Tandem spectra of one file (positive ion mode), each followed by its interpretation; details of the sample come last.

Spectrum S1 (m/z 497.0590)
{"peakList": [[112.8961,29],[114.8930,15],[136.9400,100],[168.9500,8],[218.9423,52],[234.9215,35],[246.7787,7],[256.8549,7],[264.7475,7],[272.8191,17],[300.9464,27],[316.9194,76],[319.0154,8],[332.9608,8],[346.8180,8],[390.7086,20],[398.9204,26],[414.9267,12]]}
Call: Reads as inorganic or metal-containing ion. (p = 0.80). Elutes at 22 s.

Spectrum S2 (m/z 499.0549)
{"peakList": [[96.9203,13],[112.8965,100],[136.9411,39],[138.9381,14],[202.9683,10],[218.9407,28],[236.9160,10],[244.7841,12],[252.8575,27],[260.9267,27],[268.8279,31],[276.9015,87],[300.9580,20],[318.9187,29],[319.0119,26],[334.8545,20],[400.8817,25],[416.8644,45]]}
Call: Reads as inorganic or metal-containing ion. (p = 0.80). Elutes at 23 s.

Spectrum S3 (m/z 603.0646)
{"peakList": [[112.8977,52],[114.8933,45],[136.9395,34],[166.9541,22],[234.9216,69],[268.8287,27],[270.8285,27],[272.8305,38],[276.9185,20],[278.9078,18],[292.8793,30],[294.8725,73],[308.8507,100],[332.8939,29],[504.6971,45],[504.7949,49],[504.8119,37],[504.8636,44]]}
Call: Reads as inorganic or metal-containing ion. A better scan would help confirm this. (p = 0.78). Elutes at 23 s.

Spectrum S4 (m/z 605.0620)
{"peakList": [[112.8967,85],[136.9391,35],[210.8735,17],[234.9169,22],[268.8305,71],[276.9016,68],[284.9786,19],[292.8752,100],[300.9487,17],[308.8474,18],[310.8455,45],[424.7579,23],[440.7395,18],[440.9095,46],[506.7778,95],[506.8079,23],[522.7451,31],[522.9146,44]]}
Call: Reads as inorganic or metal-containing ion. (p = 0.80). Elutes at 23 s.

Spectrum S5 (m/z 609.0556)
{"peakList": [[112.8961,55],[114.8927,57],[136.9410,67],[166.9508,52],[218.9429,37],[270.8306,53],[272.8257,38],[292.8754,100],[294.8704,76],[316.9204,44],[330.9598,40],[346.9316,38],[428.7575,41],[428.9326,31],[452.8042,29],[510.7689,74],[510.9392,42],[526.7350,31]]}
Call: Reads as inorganic or metal-containing ion. (p = 0.80). Elutes at 23 s.

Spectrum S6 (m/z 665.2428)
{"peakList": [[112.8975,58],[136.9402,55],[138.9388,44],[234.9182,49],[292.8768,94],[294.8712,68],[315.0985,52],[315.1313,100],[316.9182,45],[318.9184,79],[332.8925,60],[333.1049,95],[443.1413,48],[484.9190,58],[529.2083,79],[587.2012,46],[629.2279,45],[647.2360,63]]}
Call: Losses from the precursor: H2O to 647.2360, 2 H2O to 629.2279, C6H6 to 587.2012. Elutes at 24 s.

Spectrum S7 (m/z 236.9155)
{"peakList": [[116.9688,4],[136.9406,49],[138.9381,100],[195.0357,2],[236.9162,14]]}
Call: Reads as inorganic or metal-containing ion. (p = 0.80). Elutes at 24 s.

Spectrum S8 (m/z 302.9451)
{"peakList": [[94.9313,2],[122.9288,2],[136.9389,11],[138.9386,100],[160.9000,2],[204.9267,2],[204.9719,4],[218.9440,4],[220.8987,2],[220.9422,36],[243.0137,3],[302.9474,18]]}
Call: Reads as inorganic or metal-containing ion. (p = 0.80). Elutes at 25 s.

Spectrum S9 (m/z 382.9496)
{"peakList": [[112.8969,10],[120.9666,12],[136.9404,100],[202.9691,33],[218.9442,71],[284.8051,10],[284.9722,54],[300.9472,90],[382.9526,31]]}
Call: Reads as inorganic or metal-containing ion. (p = 0.80). Elutes at 25 s.

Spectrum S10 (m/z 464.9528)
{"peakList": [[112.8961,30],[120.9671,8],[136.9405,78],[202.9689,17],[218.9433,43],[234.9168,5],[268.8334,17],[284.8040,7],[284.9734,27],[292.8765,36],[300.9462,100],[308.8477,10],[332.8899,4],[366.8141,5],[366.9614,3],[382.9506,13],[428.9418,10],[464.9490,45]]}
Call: Reads as inorganic or metal-containing ion. (p = 0.80). Elutes at 25 s.

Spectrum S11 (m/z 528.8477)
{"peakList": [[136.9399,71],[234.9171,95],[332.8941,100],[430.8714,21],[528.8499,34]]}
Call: Reads as inorganic or metal-containing ion. (p = 0.80). Elutes at 25 s.

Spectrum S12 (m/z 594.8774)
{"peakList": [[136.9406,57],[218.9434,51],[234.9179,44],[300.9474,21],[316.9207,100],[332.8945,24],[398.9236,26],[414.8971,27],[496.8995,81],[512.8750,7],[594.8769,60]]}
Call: Reads as inorganic or metal-containing ion. (p = 0.80). Elutes at 26 s.

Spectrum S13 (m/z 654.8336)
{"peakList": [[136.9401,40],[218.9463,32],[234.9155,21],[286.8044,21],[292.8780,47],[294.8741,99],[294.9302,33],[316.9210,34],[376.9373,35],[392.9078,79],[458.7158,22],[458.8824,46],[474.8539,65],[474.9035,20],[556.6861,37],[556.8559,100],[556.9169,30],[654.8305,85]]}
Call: Reads as inorganic or metal-containing ion. (p = 0.80). Elutes at 26 s.

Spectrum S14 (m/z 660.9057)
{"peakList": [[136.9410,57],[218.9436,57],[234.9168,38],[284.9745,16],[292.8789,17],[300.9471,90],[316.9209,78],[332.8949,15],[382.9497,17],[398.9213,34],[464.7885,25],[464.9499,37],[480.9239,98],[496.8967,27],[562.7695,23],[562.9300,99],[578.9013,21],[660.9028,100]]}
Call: Reads as inorganic or metal-containing ion. (p = 0.80). Elutes at 26 s.

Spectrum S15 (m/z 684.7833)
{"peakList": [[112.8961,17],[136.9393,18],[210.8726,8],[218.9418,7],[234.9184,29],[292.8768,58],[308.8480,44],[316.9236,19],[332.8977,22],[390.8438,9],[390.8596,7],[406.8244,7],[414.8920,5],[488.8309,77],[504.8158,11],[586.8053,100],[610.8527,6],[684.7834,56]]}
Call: Reads as inorganic or metal-containing ion. (p = 0.80). Elutes at 26 s.

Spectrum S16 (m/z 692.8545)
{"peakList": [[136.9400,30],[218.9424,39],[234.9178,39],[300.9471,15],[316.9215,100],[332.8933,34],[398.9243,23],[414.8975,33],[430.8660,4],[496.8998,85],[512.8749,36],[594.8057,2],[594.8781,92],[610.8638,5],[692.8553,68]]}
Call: Reads as inorganic or metal-containing ion. (p = 0.80). Elutes at 26 s.

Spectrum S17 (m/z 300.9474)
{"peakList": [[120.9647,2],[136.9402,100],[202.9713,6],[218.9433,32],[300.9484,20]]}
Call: Reads as inorganic or metal-containing ion. (p = 0.80). Elutes at 27 s.

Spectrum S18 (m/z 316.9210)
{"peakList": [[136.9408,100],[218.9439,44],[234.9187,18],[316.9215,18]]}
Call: Probably not a sample metabolite as such: salt cluster ion, C4H9O8PNaK2+. (p = 0.97). Elutes at 27 s.

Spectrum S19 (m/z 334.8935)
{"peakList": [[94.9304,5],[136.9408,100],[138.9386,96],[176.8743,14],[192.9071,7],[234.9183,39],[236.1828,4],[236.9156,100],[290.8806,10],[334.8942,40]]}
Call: Reads as inorganic or metal-containing ion. (p = 0.80). Elutes at 28 s.

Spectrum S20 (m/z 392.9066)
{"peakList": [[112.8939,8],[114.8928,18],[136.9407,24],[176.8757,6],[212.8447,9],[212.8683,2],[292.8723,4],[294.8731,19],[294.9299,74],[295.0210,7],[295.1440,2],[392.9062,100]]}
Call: Reads as inorganic or metal-containing ion. (p = 0.80). Elutes at 28 s.

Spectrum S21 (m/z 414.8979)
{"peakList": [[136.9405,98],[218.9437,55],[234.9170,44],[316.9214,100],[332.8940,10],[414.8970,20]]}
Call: Reads as inorganic or metal-containing ion. (p = 0.80). Elutes at 28 s.

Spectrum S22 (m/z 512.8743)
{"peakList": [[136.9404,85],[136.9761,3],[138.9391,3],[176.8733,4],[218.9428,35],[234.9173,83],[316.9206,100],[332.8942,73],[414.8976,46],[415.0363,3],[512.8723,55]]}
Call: Reads as inorganic or metal-containing ion. (p = 0.80). Elutes at 28 s.

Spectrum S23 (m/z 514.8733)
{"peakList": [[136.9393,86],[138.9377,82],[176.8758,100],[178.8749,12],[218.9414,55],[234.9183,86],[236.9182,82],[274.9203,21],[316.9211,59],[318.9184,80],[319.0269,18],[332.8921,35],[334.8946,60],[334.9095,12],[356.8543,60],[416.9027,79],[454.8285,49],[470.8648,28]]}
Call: Reads as inorganic or metal-containing ion. (p = 0.80). Elutes at 28 s.

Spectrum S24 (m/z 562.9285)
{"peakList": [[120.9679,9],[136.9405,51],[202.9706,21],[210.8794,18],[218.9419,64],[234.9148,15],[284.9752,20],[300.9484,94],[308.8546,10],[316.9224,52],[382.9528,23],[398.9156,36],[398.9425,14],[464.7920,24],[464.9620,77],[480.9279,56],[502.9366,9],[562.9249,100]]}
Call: Reads as inorganic or metal-containing ion. (p = 0.80). Elutes at 28 s.

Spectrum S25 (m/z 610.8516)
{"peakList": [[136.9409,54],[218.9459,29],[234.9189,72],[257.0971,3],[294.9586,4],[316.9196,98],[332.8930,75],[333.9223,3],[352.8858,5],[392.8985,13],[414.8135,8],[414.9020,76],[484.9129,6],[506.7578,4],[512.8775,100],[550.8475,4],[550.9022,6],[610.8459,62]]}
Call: Reads as inorganic or metal-containing ion. (p = 0.80). Elutes at 29 s.

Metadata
Source: Homo sapiens
This injection: material: fasted plasma; method: positive mode QTOF; clinical group: bipolar disorder (type I)
Project: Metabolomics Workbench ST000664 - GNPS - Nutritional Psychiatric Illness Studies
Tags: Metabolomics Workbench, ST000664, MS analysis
